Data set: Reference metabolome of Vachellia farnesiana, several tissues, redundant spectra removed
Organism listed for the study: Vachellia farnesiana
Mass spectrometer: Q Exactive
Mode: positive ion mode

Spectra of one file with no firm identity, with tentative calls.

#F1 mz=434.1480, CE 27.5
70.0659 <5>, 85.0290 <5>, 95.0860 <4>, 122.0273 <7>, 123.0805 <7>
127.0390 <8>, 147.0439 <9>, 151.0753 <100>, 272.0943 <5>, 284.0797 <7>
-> Small ions: 127.0390 C6H7O3+, 123.0805 C8H11O+, 85.0290 C4H5O2+. Ranked ion formulas (unconfirmed): C18H28NO9S+, score 0.27.

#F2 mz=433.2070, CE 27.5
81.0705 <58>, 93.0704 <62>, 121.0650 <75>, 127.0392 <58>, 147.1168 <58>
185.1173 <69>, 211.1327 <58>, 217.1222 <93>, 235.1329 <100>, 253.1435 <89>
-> Precursor loses C6H12O6 to 253.1435. Small ions: 147.1168 C11H15+, 127.0392 C6H7O3+, 121.0650 C8H9O+, 93.0704 C7H9+.

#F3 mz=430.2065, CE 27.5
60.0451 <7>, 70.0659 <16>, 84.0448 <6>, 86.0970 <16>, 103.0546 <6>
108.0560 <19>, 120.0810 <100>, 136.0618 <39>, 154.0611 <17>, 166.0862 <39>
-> Small ions: 154.0611 C6H8N3O2+, 136.0618 C5H6N5+, 120.0810 C8H10N+, 108.0560 C5H6N3+, 103.0546 C8H7+, 86.0970 C5H12N+, 84.0448 C4H6NO+. Possible markers: 136.0618 (protonated adenine), 120.0810 (phenylalanine immonium), 86.0970 (leucine or isoleucine immonium).

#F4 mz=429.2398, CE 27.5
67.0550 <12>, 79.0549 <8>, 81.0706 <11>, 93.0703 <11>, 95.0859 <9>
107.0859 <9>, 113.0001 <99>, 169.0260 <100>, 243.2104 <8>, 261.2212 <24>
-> Ranked ion formulas (unconfirmed): C22H38O6P+, score 0.73; C27H34NaO3+, score 0.09. The first would be C22H37O6P as [M+H]+. If C22H38O6P+: main product ions: 261.2212 C18H29O+, 243.2104 C18H27+, 169.0260 C4H10O5P+, 113.0001 CH6O4P+, 107.0859 C8H11+, 95.0859 C7H11+, 93.0703 C7H9+, 81.0706 C6H9+, 79.0549 C6H7+, 67.0550 C5H7+.

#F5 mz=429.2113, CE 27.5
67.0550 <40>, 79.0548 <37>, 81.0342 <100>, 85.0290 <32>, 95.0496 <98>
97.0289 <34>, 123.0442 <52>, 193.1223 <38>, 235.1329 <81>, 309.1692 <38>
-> Small ions: 123.0442 C7H7O2+, 97.0289 C5H5O2+, 95.0496 C6H7O+, 85.0290 C4H5O2+, 79.0548 C6H7+.

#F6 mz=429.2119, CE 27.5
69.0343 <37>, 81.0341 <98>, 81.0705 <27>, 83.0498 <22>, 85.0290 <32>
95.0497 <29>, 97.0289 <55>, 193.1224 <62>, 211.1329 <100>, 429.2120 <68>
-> Small ions: 97.0289 C5H5O2+, 95.0497 C6H7O+.

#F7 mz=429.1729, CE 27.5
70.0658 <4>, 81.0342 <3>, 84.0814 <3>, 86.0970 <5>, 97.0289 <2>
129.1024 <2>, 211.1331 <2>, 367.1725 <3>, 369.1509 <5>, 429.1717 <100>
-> Small ions: 129.1024 C6H13N2O+, 97.0289 C5H5O2+.

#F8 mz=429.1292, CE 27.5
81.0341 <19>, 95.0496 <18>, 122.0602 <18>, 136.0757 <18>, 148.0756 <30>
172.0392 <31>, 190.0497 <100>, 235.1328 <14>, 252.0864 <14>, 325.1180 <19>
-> Ranked ion formulas (unconfirmed): C21H21N2O8+, score 0.66. The first would be C21H20N2O8 as [M+H]+. If C21H21N2O8+: fragments: 325.1180 C18H17N2O4+, 252.0864 C12H14NO5+, 190.0497 C10H8NO3+, 172.0392 C10H6NO2+, 148.0756 C9H10NO+, 136.0757 C8H10NO+, 122.0602 C7H8NO+, 95.0496 C6H7O+, 81.0341 C5H5O+.

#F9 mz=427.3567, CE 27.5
55.0551 <9> <C4H7+>, 69.0706 <15> <C5H9+>, 81.0705 <8> <C6H9+>, 83.0862 <13> <C6H11+>, 95.0861 <7> <C7H11+>
137.0961 <10> <C9H13O+>, 149.0959 <7> <C10H13O+>, 165.0910 <100> <C10H13O2+>, 205.1222 <13> <C13H17O2+>, 427.3572 <8> <precursor>
-> Ion C29H47O2+, likely [M+H]+ of C29H46O2; structure open. Likely class: Prenol lipids. Confidence 0.84.
Candidates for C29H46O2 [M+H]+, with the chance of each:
- CC(C)=CCCC(C)=CCCC(C)CCCC1(C)CCc2c(C)c(O)c(C)c(C)c2O1, p=49%
- not listed, p=51%

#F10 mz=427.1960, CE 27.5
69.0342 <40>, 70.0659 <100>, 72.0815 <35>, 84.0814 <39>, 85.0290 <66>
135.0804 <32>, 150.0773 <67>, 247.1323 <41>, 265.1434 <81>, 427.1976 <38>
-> Precursor loses C6H10O5 to 265.1434, C6H12O6 to 247.1323. Small ions: 150.0773 C6H8N5+, 135.0804 C9H11O+, 85.0290 C4H5O2+.

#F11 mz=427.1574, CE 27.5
70.0658 <2>, 84.0813 <1>, 94.0405 <2>, 105.0339 <2>, 150.0773 <100> <C6H8N5+>
295.1147 <19> <C11H15N6O4+>
-> Tentatively CC(O)C(NC(=O)N(C)c1ncnc2c1ncn2C1OC(CO)C(O)C1O)C(=O)O (C16H22N6O8, [M+H]+). Likely class: Purine nucleosides. Confidence 0.68.
Candidates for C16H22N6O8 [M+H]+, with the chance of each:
- CC(O)C(NC(=O)N(C)c1ncnc2c1ncn2C1OC(CO)C(O)C1O)C(=O)O, p=68%
- CN(C(=O)NC1OCC(O)C1O)c1ncnc2c1ncn2C1OC(CO)C(O)C1O, p=4%
- CC(O)C(NC(=O)N(C)c1ncnc2c1ncn2C1(CO)OCC(O)C1O)C(=O)O, p=3%
- not listed, p=25%

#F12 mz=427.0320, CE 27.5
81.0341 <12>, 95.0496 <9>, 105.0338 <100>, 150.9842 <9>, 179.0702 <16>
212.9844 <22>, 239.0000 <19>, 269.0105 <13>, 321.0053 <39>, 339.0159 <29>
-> Small ions: 95.0496 C6H7O+. Ranked ion formulas (unconfirmed): C17H18Cl2NaO7+, score 0.30.

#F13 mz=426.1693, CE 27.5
122.0603 <39> <C7H8NO+>, 124.0758 <41> <C7H10NO+>, 136.0757 <100> <C8H10NO+>, 138.0913 <26> <C8H12NO+>, 150.0549 <18> <C8H8NO2+>
164.0706 <66> <C9H10NO2+>, 182.0812 <20> <C9H12NO3+>, 287.1388 <28> <C16H19N2O3+>, 305.1496 <25> <C16H21N2O4+>, 426.1698 <25> <precursor>
-> Tentative composition C19H28N3O6S+. Confidence 0.63.

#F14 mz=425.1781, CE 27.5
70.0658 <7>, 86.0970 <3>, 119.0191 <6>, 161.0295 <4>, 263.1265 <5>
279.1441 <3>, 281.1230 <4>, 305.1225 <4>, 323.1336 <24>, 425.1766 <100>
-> Precursor loses C6H10O5 to 263.1265. Small ions: 86.0970 C5H12N+.

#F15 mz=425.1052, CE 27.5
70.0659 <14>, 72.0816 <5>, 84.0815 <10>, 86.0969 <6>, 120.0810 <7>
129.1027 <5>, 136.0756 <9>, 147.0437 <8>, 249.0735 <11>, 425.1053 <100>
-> Precursor loses C6H8O6 to 249.0735. Small ions: 136.0756 C8H10NO+, 129.1027 C6H13N2O+, 120.0810 C8H10N+, 86.0969 C5H12N+. Possible markers: 136.0756 (tyrosine immonium), 120.0810 (phenylalanine immonium), 86.0969 (leucine or isoleucine immonium).

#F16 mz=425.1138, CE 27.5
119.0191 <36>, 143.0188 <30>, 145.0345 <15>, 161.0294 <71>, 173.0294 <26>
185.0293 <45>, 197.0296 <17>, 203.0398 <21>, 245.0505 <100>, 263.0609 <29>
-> Precursor loses C6H10O5 to 263.0609, C6H12O6 to 245.0505.

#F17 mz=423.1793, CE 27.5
70.0659 <25> <C4H8N+>, 72.0815 <38> <C4H10N+>, 102.0376 <26> <C4H8NS+>, 120.0809 <33> <C8H10N+>, 126.0551 <22> <C6H8NO2+>
149.0743 <56> <C5H13N2OS+>, 293.1166 <100> <C11H21N2O5S+>, 302.1261 <20>, 405.1218 <34>, 405.1704 <24> <C17H29N2O7S+ loss of H2O>
-> Ion C17H31N2O8S+, likely [M+H]+ of C17H30N2O8S; structure open. Confidence 0.74.

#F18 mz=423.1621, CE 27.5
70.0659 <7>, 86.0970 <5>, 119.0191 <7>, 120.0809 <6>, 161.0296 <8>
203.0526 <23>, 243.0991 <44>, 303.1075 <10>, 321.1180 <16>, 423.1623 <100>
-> Precursor loses C6H12O6 to 243.0991. Small ions: 120.0809 C8H10N+, 86.0970 C5H12N+.

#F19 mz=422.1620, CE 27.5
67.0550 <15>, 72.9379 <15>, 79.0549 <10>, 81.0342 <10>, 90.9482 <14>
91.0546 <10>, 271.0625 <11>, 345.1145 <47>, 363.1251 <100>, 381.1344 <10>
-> Small ions: 91.0546 C7H7+.

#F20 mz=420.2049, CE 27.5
56.0504 <94> <C3H6N+>, 61.0115 <33> <C2H5S+>, 81.0706 <36> <C6H9+>, 93.0705 <43> <C7H9+>, 104.0533 <95> <C4H10NS+>
133.0318 <50> <C5H9O2S+>, 147.1168 <36> <C11H15+>, 150.0584 <100> <C5H12NO2S+>, 217.1223 <32> <C14H17O2+>, 308.1855 <67> <C17H26NO4+>
-> Tentative composition C19H34NO7S+. Confidence 0.70.

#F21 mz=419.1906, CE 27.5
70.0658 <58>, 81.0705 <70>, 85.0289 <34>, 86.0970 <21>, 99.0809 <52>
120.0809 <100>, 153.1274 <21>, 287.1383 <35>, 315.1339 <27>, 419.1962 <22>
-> Small ions: 153.1274 C10H17O+, 120.0809 C8H10N+, 99.0809 C6H11O+, 86.0970 C5H12N+, 85.0289 C4H5O2+. Possible markers: 120.0809 (phenylalanine immonium), 86.0970 (leucine or isoleucine immonium).

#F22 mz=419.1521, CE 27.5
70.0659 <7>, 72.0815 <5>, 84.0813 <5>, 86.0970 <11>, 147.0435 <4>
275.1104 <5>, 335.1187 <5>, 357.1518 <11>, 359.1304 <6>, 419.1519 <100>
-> Small ions: 86.0970 C5H12N+, 84.0813 C5H10N+. Possible markers: 86.0970 (leucine or isoleucine immonium), 84.0813 (lysine or pipecolate immonium).

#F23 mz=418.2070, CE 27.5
70.0658 <43> <C4H8N+>, 72.0815 <21> <C4H10N+>, 84.0814 <17> <C5H10N+>, 85.0289 <13> <C4H5O2+>, 86.0970 <29> <C5H12N+>
116.1072 <14> <C6H14NO+>, 120.0809 <11> <C8H10N+>, 123.0806 <100> <C8H11O+>, 151.0389 <15> <C8H7O3+>, 221.1176 <24> <C13H17O3+>
-> Tentative composition C19H32NO9+. Confidence 0.57.

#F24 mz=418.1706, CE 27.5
55.0551 <56> <C4H7+>, 70.0659 <64> <C4H8N+>, 85.0290 <25> <C4H5O2+>, 86.0969 <24> <C5H12N+>, 91.0547 <100> <C7H7+>
91.0758 <43> <C4H11O2+>, 149.0232 <57> <C8H5O3+>, 167.0707 <19> <C9H11O3+>, 193.0859 <46> <C11H13O3+>, 395.0761 <24>
-> Tentative composition C18H28NO10+. Confidence 0.59.

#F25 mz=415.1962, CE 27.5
69.0343 <28> <C4H5O+>, 81.0341 <58> <C5H5O+>, 81.0706 <32> <C6H9+>, 93.0703 <37> <C7H9+>, 99.0444 <22> <C5H7O2+>
105.0703 <34> <C8H9+>, 109.0287 <41> <C6H5O2+>, 127.0391 <100> <C6H7O3+>, 147.1169 <24> <C11H15+>, 187.0600 <39> <C8H11O5+>
-> Ion C20H31O9+, likely [M+H]+ of C20H30O9; structure open. Confidence 0.86.

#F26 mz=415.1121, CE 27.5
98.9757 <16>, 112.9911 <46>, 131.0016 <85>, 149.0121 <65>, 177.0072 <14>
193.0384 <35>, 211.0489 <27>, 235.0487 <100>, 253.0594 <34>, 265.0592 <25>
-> Likely calcium adduct ion: CaC13H27O12+. Confidence 0.78.

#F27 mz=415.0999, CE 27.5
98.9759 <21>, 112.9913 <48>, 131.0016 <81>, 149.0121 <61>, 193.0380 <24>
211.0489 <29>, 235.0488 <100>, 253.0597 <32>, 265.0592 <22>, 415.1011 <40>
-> Not annotated.

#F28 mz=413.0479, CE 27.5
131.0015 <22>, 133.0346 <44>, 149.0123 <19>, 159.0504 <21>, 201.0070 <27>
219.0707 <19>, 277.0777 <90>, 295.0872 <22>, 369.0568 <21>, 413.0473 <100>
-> No annotation.

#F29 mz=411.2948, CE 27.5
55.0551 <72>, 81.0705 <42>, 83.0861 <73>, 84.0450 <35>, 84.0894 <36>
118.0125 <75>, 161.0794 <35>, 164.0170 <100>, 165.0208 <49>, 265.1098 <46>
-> Unassigned.

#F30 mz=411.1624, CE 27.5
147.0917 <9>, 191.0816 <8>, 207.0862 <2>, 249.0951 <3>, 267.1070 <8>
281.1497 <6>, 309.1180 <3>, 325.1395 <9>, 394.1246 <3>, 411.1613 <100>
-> Small ions: 147.0917 C9H11N2+. Ranked ion formulas (unconfirmed): C16H23N6O7+, score 0.12.

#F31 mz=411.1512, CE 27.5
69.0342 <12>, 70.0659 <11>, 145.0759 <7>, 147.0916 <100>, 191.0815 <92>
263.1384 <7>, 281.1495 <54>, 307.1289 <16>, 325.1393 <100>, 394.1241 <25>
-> Precursor loses NH3 to 394.1241. Ranked ion formulas (unconfirmed): C17H23N4O8+, score 0.88. If C17H23N4O8+: peaks explained: 394.1241 C17H20N3O8+, 325.1393 C15H21N2O6+, 307.1289 C15H19N2O5+, 281.1495 C14H21N2O4+, 263.1384 C14H19N2O3+, 191.0815 C10H11N2O2+, 147.0916 C9H11N2+, 145.0759 C9H9N2+, 70.0659 C4H8N+, 69.0342 C4H5O+.

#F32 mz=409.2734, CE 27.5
91.0547 <52> <C7H7+>, 93.0703 <62> <C7H9+>, 95.0496 <57> <C6H7O+>, 95.0860 <41> <C7H11+>, 105.0702 <100> <C8H9+>
107.0857 <38> <C8H11+>, 119.0857 <71> <C9H11+>, 145.1010 <39> <C11H13+>, 221.1534 <70> <C14H21O2+>, 409.2734 <59> <precursor>
-> Ion C27H37O3+, likely [M+H]+ of C27H36O3; structure open. Confidence 0.81.
Candidates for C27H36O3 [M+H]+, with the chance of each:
- Apo-10'-violaxanthal, CC(C=CC=O)=CC=CC=C(C)C=CC=C(C)C=CC12OC1(C)CC(O)CC2(C)C, p=23%
- CC(C=CC=O)=CC=CC=C(C)C=CC=C(C)C1C=C2C(C)(C)CC(O)CC2(C)O1 (in silico), p=5%
- CC(=O)CCCC(C)(C)C(=O)C=CC(C)=CC=CC(C)=CC=CC=C(C)C=CC=O, p=3%
- not listed, p=69%

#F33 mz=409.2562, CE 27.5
55.0550 <2> <C4H7+>, 67.0550 <6> <C5H7+>, 69.9640 <2>, 79.0548 <2> <C6H7+>, 81.0705 <3> <C6H9+>
93.0702 <3> <C7H9+>, 95.0859 <2> <C7H11+>, 105.0704 <2> <C8H9+>, 109.1015 <4> <C8H13+>, 409.2560 <100> <precursor>
-> Ion C21H38NaO6+, likely [M+Na]+ of C21H38O6; structure open. Confidence 0.85.

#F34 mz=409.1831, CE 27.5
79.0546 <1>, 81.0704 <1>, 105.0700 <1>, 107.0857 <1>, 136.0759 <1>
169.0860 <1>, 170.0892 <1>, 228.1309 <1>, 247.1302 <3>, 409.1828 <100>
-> Precursor loses C6H10O5 to 247.1302. Small ions: 136.0759 C8H10NO+, 107.0857 C8H11+, 105.0700 C8H9+, 81.0704 C6H9+, 79.0546 C6H7+. Possible markers: 136.0759 (tyrosine immonium).
